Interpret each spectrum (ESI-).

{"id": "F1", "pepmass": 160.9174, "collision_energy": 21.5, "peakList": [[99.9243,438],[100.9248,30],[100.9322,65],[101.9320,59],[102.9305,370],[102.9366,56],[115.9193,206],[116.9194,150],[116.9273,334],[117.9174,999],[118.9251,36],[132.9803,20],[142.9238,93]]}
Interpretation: Likely inorganic or metal-containing ion. The spectrum may be mixed. Eluted at 10.0 min.

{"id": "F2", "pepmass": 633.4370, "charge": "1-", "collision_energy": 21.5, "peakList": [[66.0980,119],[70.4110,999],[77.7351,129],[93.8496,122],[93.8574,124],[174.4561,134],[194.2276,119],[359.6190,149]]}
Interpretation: Tentative composition C37H61O8-. This scan alone may not settle the call. Much of the strong signal is not assigned to this ion. Eluted at 10.0 min.

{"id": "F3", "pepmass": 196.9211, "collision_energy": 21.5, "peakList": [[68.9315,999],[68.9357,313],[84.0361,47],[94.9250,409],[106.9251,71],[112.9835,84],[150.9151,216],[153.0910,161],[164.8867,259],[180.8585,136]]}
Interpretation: Likely inorganic or metal-containing ion. Eluted at 10.0 min.

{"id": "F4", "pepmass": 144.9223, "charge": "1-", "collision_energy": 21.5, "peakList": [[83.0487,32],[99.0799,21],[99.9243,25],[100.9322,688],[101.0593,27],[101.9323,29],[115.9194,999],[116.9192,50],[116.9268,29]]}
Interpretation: Likely inorganic or metal-containing ion. Eluted at 10.0 min.

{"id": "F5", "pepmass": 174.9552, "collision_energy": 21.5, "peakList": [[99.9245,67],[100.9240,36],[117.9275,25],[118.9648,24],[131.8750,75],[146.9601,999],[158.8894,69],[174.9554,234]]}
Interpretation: Likely inorganic or metal-containing ion. This scan alone may not settle the call. Eluted at 10.0 min.

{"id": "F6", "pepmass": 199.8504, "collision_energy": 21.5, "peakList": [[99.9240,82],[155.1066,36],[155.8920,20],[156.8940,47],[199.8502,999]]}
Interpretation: Likely inorganic or metal-containing ion. Eluted at 10.0 min.

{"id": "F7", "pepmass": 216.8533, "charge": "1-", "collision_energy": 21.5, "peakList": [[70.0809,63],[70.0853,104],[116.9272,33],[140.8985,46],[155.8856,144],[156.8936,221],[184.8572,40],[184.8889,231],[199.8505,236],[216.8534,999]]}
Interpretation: Likely inorganic or metal-containing ion. Eluted at 10.0 min.

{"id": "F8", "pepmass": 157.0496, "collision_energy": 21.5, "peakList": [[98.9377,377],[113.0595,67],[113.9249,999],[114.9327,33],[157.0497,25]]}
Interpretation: Likely inorganic or metal-containing ion. The spectrum may be mixed. Eluted at 10.0 min.

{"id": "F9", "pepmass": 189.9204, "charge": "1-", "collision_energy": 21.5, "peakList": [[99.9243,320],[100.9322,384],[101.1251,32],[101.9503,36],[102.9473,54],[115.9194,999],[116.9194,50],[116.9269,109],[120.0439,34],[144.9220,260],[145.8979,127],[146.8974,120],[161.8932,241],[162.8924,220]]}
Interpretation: Likely inorganic or metal-containing ion. Eluted at 10.1 min.

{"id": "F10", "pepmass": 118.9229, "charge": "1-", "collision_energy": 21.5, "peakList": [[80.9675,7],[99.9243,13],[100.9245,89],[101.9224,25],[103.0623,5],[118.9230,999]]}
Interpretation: Likely inorganic or metal-containing ion. Eluted at 10.1 min.

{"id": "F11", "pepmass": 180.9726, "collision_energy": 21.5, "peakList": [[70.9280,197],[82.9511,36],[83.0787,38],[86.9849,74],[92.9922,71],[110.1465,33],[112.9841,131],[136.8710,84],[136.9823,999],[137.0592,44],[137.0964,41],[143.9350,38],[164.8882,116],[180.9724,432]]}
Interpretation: Likely inorganic or metal-containing ion. Eluted at 10.1 min.

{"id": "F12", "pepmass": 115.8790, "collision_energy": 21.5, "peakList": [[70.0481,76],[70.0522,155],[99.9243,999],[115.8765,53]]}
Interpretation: Likely inorganic or metal-containing ion. This scan alone may not settle the call. The spectrum may be mixed. Eluted at 10.1 min.

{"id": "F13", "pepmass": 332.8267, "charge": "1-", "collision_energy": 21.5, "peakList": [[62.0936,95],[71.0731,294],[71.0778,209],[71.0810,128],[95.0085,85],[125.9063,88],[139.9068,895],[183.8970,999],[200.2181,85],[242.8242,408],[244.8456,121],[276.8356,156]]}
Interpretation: Likely inorganic or metal-containing ion. Eluted at 10.1 min.

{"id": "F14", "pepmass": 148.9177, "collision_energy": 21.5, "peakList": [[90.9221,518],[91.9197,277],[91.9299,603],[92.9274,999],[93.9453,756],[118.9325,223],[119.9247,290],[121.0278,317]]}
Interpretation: Likely inorganic or metal-containing ion. Eluted at 10.1 min.

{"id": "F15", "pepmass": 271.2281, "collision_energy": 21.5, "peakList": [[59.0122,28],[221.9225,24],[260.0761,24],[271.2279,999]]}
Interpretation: Tentative composition C16H31O3-. Eluted at 10.1 min.

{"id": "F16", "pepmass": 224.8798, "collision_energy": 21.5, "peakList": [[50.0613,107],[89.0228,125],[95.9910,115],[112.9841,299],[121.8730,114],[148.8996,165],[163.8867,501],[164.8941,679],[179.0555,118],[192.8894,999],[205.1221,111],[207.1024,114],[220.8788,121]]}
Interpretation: Likely inorganic or metal-containing ion. The spectrum may be mixed. Eluted at 10.1 min.

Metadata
Organism or sample type: Solanum lycopersicum
Acquired on: Thermo Q Exactive Plus Orbitrap
Treatment: control (no waterlogging)
Strain: Moneymaker
Extract: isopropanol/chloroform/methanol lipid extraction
Method: C30 reversed phase, negative mode
Material: roots
Run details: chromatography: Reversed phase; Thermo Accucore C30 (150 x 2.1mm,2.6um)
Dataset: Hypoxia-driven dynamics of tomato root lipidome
